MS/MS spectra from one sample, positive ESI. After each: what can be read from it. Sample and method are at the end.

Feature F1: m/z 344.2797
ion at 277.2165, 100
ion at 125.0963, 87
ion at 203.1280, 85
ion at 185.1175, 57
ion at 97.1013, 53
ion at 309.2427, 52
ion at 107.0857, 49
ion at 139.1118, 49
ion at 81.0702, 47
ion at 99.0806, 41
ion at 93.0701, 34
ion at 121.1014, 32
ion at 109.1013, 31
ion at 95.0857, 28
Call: Ion C19H38NO4+, likely [M+NH4]+ of C19H34O4; structure open. Class: Fatty Acyls. (p = 0.85). Retention time: 602 s.
Assigned peaks: m/z 81.0702 C6H9+; m/z 93.0701 C7H9+; m/z 95.0857 C7H11+; m/z 97.1013 C7H13+; m/z 99.0806 C6H11O+; m/z 107.0857 C8H11+; m/z 109.1013 C8H13+; m/z 125.0963 C8H13O+; m/z 139.1118 C9H15O+; m/z 185.1175 C10H17O3+; m/z 203.1280 C10H19O4+; m/z 277.2165 C18H29O2+ (CH9NO2 lost); m/z 309.2427 C19H33O3+ (H2O + NH3 lost)

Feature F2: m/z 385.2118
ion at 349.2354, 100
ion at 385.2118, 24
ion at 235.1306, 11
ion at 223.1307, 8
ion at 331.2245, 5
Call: Ion C19H35ClNaO4+, likely [M+Na]+ of C19H35ClO4; structure open. Class: Fatty Acyls. (p = 0.86). Retention time: 612 s.
Assigned peaks: m/z 223.1307 C11H20NaO3+; m/z 235.1306 C12H20NaO3+; m/z 349.2354 C19H34NaO4+ (HCl lost); m/z 385.2118 precursor

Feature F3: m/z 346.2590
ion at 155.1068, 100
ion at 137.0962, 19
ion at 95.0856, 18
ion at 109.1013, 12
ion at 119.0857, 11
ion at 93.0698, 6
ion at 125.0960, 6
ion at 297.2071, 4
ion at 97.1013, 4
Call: Ion C18H36NO5+, likely [M+NH4]+ of C18H32O5; structure open. (p = 0.85). Retention time: 608 s.
Assigned peaks: m/z 93.0698 C7H9+; m/z 95.0856 C7H11+; m/z 97.1013 C7H13+; m/z 109.1013 C8H13+; m/z 119.0857 C9H11+; m/z 125.0960 C8H13O+; m/z 137.0962 C9H13O+; m/z 155.1068 C9H15O2+; m/z 297.2071 C17H29O4+ (CH7NO lost)

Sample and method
Source given for the study: environmental samples
Material: algae extract
Method: laboratory 1
Extract: PPL solid-phase extraction
Dataset: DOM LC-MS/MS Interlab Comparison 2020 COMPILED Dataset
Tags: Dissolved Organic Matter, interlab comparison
